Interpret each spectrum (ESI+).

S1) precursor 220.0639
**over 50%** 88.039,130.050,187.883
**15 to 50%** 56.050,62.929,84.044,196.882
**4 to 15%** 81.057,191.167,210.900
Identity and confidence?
Fragments with one fitting formula: 130.050 C5H8NO3+, 88.039 C3H6NO2+, 84.044 C4H6NO+, 56.050 C3H6N+. It comes off at 310 s.

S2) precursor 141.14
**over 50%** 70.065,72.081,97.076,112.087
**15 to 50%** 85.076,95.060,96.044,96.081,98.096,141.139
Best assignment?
Fragments with one fitting formula: 98.096 C6H12N+, 97.076 C5H9N2+, 96.081 C6H10N+, 85.076 C4H9N2+, 72.081 C4H10N+, 70.065 C4H8N+. It comes off at 375 s.

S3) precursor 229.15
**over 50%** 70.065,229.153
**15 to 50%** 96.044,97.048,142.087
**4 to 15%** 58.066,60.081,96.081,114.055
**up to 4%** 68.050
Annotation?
Fragments with one fitting formula: 96.081 C6H10N+, 70.065 C4H8N+, 68.050 C4H6N+, 60.081 C3H10N+, 58.066 C3H8N+. It comes off at 609 s.

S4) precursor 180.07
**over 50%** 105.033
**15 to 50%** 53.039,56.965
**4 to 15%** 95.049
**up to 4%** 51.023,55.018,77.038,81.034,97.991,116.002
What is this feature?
Unknown. It comes off at 271 s.

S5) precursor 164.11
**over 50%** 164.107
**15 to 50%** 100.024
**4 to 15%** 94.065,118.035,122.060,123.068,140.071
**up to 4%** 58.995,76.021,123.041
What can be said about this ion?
Unassigned. It comes off at 465 s.

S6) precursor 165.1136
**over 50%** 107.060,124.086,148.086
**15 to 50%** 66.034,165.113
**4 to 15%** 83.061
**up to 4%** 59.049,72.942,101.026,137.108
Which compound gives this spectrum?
Fragments with one fitting formula: 107.060 C6H7N2+, 83.061 C4H7N2+, 66.034 C4H4N+. It comes off at 472 s.

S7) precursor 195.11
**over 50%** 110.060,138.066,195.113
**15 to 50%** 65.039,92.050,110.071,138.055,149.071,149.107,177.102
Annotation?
Fragments with one fitting formula: 138.066 C6H8N3O+. It comes off at 267 s.

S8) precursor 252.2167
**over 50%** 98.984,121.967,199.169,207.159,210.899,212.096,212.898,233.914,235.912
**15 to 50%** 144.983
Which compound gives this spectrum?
Unassigned. It comes off at 25 s.

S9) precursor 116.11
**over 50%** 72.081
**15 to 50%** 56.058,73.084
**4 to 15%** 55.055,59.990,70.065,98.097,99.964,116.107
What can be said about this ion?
No confident match or formula. It comes off at 253 s.

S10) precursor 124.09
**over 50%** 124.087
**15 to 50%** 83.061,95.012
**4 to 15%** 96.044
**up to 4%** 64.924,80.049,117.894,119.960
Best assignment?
Not annotated. It comes off at 445 s.

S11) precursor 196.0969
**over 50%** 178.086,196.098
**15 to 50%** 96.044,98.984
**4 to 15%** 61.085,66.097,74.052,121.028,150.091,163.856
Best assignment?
Fragments with one fitting formula: 150.091 C9H12NO+, 96.044 C5H6NO+. It comes off at 294 s.

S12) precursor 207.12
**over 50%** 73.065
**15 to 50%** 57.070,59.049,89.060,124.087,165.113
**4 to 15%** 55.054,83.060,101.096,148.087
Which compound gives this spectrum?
Fragments with one fitting formula: 124.087 C6H10N3+, 83.060 C4H7N2+, 57.070 C4H9+, 55.054 C4H7+. It comes off at 247 s.

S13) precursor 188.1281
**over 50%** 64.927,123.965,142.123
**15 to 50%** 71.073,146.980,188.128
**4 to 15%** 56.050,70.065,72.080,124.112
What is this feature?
Fragments with one fitting formula: 142.123 C8H16NO+, 124.112 C8H14N+, 72.080 C4H10N+, 70.065 C4H8N+, 56.050 C3H6N+. It comes off at 351 s.

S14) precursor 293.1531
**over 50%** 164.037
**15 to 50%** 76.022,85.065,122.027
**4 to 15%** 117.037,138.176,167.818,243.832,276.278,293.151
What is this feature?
Fragments with one fitting formula: 85.065 C5H9O+. It comes off at 260 s.

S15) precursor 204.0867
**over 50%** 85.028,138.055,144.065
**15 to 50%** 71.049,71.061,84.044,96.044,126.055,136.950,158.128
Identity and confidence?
Fragments with one fitting formula: 138.055 C7H8NO2+, 126.055 C6H8NO2+, 96.044 C5H6NO+, 85.028 C4H5O2+, 84.044 C4H6NO+, 71.061 C3H7N2+, 71.049 C4H7O+. It comes off at 622 s.

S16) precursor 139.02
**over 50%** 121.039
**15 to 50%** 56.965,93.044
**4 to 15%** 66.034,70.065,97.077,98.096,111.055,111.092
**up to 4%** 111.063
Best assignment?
Fragments with one fitting formula: 93.044 C5H5N2+, 66.034 C4H4N+. It comes off at 448 s.

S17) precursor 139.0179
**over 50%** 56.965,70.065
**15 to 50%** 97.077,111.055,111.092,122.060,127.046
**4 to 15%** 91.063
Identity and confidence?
Unassigned. It comes off at 59 s.

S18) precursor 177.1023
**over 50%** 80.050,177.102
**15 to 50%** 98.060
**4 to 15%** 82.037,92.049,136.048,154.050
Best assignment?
Fragments with one fitting formula: 98.060 C5H8NO+, 80.050 C5H6N+. It comes off at 363 s.

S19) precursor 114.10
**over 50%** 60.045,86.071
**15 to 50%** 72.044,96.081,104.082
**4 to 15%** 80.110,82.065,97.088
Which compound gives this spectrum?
No confident match or formula. It comes off at 523 s.

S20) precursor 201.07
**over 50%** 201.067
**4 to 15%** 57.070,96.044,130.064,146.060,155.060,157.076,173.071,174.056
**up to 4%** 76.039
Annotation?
Fragments with one fitting formula: 96.044 C5H6NO+, 76.039 C2H6NO2+, 57.070 C4H9+. It comes off at 271 s.

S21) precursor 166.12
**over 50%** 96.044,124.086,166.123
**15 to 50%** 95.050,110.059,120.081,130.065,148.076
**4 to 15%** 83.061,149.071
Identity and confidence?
Fragments with one fitting formula: 124.086 C6H10N3+, 120.081 C8H10N+. It comes off at 432 s.

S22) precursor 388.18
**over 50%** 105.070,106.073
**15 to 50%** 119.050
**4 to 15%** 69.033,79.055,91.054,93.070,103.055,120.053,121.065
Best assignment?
Fragments with one fitting formula: 121.065 C8H9O+, 105.070 C8H9+, 103.055 C8H7+, 93.070 C7H9+, 91.054 C7H7+, 79.055 C6H7+, 69.033 C4H5O+. It comes off at 245 s.

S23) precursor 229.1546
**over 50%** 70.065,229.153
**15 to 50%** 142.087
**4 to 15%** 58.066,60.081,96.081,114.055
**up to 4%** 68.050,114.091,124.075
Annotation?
Fragments with one fitting formula: 142.087 C7H12NO2+, 114.055 C5H8NO2+, 96.081 C6H10N+, 70.065 C4H8N+, 60.081 C3H10N+, 58.066 C3H8N+. It comes off at 559 s.

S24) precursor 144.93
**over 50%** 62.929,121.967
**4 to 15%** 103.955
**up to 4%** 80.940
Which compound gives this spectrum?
Likely inorganic or metal-containing ion. Estimated probability 0.80. It comes off at 390 s.

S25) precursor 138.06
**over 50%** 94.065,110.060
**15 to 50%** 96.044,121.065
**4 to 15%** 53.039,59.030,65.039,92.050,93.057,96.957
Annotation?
Unassigned. It comes off at 593 s.

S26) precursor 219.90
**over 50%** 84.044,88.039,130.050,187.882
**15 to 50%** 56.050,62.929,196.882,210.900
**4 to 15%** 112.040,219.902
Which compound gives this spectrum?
Unassigned. It comes off at 309 s.

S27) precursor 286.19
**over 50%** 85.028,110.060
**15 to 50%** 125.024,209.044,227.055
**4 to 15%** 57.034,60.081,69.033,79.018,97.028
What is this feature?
Fragments with one fitting formula: 85.028 C4H5O2+, 79.018 C5H3O+, 69.033 C4H5O+, 60.081 C3H10N+, 57.034 C3H5O+. It comes off at 551 s.

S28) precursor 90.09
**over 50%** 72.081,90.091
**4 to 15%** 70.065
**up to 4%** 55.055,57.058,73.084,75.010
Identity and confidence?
Fragments with one fitting formula: 72.081 C4H10N+. It comes off at 294 s.

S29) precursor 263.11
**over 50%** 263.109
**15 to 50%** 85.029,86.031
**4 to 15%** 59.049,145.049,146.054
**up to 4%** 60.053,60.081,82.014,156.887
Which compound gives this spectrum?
Fragments with one fitting formula: 85.029 C4H5O2+, 60.081 C3H10N+, 59.049 C3H7O+. It comes off at 554 s.

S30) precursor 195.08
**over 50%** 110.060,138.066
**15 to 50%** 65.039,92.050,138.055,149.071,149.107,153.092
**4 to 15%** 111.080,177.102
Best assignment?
Fragments with one fitting formula: 65.039 C5H5+. It comes off at 267 s.

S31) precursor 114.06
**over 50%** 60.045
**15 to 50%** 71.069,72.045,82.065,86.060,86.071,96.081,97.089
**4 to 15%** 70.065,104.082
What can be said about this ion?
No annotation. It comes off at 511 s.

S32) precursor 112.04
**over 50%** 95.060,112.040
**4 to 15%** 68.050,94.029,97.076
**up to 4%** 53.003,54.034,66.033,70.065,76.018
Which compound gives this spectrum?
Fragments with one fitting formula: 68.050 C4H6N+. It comes off at 538 s.

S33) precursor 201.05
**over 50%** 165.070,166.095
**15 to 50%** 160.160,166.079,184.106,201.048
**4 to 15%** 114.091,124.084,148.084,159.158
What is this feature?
Not annotated. It comes off at 239 s.

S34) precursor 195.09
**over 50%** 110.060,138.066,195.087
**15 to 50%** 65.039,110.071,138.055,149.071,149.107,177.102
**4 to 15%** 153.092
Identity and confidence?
Fragments with one fitting formula: 153.092 C9H13O2+, 138.055 C7H8NO2+, 65.039 C5H5+. It comes off at 267 s.

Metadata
Organism: Homo sapiens
Acquired on: Q Exactive
Study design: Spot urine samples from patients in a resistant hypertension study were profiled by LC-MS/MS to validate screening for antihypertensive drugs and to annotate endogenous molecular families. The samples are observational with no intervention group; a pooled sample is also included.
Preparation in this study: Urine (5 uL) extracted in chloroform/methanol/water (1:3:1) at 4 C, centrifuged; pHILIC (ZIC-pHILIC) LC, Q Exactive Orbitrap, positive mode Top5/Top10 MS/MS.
Run details: material: urine; method: pHILIC, Q Exactive, positive mode MS/MS; extract: chloroform/methanol/water (1:3:1); clinical group: resistant hypertension patients; smoking: Smoker
Project: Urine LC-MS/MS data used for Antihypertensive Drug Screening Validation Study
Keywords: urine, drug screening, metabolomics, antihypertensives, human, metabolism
